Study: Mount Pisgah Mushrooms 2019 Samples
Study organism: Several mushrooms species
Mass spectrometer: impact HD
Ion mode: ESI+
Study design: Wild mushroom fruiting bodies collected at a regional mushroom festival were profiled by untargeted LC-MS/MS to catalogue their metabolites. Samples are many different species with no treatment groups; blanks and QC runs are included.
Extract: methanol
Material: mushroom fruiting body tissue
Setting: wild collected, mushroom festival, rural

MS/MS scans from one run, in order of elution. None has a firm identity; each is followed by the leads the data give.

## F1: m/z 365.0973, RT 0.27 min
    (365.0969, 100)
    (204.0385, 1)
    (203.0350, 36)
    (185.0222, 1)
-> Not annotated.

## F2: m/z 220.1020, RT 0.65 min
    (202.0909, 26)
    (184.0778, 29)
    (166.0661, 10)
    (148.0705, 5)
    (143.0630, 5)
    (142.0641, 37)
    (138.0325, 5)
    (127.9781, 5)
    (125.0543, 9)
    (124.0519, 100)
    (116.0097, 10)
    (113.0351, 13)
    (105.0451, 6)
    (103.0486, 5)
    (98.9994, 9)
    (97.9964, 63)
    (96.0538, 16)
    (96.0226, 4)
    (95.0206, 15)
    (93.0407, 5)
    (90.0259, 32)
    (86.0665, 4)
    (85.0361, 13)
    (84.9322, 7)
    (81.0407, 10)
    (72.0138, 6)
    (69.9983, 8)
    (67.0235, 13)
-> Precursor loses H2O to 202.0909.

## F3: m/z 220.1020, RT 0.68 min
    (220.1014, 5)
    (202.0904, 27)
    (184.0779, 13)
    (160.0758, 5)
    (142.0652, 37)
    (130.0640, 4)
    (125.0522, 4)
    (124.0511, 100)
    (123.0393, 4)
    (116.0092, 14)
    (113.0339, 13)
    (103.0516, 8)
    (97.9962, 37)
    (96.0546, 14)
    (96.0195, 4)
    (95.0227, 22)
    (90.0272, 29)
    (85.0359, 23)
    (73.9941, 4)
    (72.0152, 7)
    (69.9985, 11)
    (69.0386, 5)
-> Precursor loses H2O to 202.0904. Fragments with one fitting formula: 113.0339 C4H5N2O2+.

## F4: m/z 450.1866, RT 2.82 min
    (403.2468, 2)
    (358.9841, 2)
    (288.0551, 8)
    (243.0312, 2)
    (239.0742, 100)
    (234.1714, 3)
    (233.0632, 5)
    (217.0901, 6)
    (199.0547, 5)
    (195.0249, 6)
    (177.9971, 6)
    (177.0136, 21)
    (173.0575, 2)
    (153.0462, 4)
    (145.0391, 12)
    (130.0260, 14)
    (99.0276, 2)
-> Ranked ion formulas (unconfirmed): C22H29FN3O4S+ (score 0.10, explains 91%).

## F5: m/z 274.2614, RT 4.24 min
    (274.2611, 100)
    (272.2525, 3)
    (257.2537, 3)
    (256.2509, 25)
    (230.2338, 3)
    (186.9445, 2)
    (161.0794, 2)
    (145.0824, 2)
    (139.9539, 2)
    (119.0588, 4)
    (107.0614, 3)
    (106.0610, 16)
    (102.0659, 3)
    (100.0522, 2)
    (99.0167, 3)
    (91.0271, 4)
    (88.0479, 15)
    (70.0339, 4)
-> Precursor loses H2O to 256.2509. Fragments with one fitting formula: 102.0659 C3H8N3O+.

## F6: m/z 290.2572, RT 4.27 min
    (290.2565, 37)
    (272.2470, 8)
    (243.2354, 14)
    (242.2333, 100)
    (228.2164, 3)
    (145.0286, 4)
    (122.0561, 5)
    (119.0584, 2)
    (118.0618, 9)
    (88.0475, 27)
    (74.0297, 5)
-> No confident match or formula.

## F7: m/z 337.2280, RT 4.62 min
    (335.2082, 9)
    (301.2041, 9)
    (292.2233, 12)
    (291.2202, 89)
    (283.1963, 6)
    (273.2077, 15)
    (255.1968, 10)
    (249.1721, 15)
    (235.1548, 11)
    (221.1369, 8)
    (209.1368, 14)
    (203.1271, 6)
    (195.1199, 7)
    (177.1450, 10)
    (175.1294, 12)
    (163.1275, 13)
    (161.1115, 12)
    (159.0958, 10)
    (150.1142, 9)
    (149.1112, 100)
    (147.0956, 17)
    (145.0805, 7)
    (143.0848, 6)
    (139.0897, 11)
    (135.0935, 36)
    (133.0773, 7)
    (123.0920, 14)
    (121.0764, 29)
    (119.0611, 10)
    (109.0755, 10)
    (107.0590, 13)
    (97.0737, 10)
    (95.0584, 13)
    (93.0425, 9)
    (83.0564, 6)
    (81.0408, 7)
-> Fragments with one fitting formula: 143.0848 C11H11+, 123.0920 C7H11N2+, 121.0764 C7H9N2+, 109.0755 C6H9N2+.

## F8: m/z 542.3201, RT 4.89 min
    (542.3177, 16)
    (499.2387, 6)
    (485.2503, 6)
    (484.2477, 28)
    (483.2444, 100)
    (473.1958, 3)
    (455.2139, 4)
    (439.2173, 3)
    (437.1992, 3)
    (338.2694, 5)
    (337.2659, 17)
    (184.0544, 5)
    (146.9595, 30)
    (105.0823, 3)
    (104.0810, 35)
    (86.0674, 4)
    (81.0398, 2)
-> Precursor loses C3H9N to 483.2444. Fragments with one fitting formula: 104.0810 C3H10N3O+.
